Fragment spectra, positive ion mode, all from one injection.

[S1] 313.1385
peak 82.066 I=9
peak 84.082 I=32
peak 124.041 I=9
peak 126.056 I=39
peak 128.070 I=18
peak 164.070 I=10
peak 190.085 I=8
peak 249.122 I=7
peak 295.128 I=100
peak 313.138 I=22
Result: Ion C14H21N2O6+, likely [M+H]+ of C14H20N2O6; structure open. Class: Carboxylic acids and derivatives. (p = 0.90). Eluted at 1.1 min.
Peaks:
128.070: C6H10NO2+
164.070: C9H10NO2+
190.085: C11H12NO2+
249.122: C13H17N2O3+ loss of CH2O2 + H2O
295.128: C14H19N2O5+ loss of H2O
313.138: C14H21N2O6+ precursor

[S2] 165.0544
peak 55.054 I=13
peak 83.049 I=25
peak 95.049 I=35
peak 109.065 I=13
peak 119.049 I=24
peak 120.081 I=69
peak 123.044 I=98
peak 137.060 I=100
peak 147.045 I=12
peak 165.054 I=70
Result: Losses from the precursor: H2O to 147.045, CO to 137.060, C2H2O to 123.044, CH2O2 to 119.049. Low-mass fragments fit 137.060 C8H9O2+, 123.044 C7H7O2+, 109.065 C7H9O+, 95.049 C6H7O+, 83.049 C5H7O+, 55.054 C4H7+. Eluted at 1.5 min.

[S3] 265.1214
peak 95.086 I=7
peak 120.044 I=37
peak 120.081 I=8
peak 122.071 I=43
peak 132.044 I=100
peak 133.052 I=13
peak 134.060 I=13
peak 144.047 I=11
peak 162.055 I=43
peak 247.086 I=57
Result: Tentative composition C10H21N2O4S+. Another ion of the same compound would help confirm this. (p = 0.56). Eluted at 3.0 min.
Peaks:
95.086: C7H11+
120.044: C7H6NO+
120.081: C8H10N+
132.044: C8H6NO+
133.052: C8H7NO+•
134.060: C8H8NO+
144.047: C6H10NOS+

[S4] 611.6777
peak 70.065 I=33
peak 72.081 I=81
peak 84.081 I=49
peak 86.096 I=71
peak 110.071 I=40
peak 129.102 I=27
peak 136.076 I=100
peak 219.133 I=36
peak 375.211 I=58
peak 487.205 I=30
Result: Low-mass fragments fit 136.076 C8H10NO+, 129.102 C6H13N2O+, 110.071 C5H8N3+, 86.096 C5H12N+, 84.081 C5H10N+, 72.081 C4H10N+, 70.065 C4H8N+. Eluted at 3.8 min.

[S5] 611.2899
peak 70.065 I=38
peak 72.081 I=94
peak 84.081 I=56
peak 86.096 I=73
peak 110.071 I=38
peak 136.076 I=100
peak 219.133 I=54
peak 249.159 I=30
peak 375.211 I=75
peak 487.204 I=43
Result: Low-mass fragments fit 136.076 C8H10NO+, 110.071 C5H8N3+, 86.096 C5H12N+, 84.081 C5H10N+, 72.081 C4H10N+, 70.065 C4H8N+. Candidate ion formulas, none certain: C40H39N2O4+, score 0.19. Eluted at 3.8 min.

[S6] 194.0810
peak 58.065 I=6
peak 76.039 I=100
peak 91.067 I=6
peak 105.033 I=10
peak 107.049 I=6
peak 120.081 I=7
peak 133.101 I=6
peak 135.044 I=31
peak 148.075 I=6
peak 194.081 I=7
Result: [M+H]+ of C10H11NO3, probably Phenylacetylglycine, O=C(O)CNC(=O)Cc1ccccc1. (p = 0.82). Eluted at 4.5 min.
Peaks:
58.065: C3H8N+
76.039: C2H6NO2+
105.033: C7H5O+ loss of C3H7NO2
107.049: C7H7O+ loss of C3H5NO2
120.081: C8H10N+ loss of C2H2O3
135.044: C8H7O2+ loss of C2H5NO
148.075: C9H10NO+ loss of CH2O2
194.081: C10H12NO3+ precursor
Ranked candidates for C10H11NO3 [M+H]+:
82% Phenylacetylglycine, O=C(O)CNC(=O)Cc1ccccc1
18% none of these

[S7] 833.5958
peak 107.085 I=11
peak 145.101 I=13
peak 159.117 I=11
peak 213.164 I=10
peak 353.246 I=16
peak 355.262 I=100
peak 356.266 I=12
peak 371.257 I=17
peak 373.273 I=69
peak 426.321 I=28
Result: Tentative composition C48H82NO10+. What was isolated is the M+1 isotope of that ion. (p = 0.80). Eluted at 5.9 min.

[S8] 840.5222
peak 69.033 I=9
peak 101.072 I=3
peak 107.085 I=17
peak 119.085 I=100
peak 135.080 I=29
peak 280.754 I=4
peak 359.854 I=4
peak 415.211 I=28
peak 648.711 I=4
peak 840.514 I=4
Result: Low-mass fragments fit 135.080 C9H11O+, 119.085 C9H11+, 107.085 C8H11+, 69.033 C4H5O+. Eluted at 6.3 min.

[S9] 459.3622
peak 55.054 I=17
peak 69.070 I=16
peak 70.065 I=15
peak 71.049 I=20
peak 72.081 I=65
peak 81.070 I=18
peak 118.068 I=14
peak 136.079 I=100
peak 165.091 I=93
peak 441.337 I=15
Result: Low-mass fragments fit 165.091 C10H13O2+, 81.070 C6H9+, 72.081 C4H10N+, 71.049 C4H7O+, 70.065 C4H8N+, 69.070 C5H9+, 55.054 C4H7+. Eluted at 8.3 min.

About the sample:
Source: Mus musculus
Acquired on: Q Exactive
Sample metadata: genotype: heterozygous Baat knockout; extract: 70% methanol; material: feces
Data set: BAAT knockout mouse metabolome
Repository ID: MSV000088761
